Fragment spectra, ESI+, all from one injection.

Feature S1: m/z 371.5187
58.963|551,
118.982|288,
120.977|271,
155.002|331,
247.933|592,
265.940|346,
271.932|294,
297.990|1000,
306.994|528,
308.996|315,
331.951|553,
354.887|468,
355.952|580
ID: Likely inorganic or metal-containing ion. tR 278 s.

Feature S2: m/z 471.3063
84.081|63 [C5H10N+],
102.091|1000 [C5H12NO+],
103.093|90,
123.116|378 [C9H15+],
128.108|98,
155.068|46,
184.173|42,
202.109|38,
302.196|57 [C15H28NO5+],
424.307|65,
430.884|45,
446.850|84,
471.306|503 [C24H43N2O7+ precursor]
ID: Ion C24H43N2O7+, likely [M+H]+ of C24H42N2O7; structure open. tR 279 s.

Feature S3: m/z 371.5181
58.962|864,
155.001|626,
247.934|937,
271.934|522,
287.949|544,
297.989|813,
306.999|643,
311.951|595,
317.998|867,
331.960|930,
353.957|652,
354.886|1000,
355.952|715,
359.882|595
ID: Likely inorganic or metal-containing ion. A better scan would help confirm this. tR 284 s.

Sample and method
Sample origin: Mus musculus
Instrument: impact
Preparation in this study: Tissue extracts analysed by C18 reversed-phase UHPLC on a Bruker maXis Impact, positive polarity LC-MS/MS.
Sample: treatment: GBS colonization; method: C18 RP-UHPLC positive maXis Impact; material: vagina
Repository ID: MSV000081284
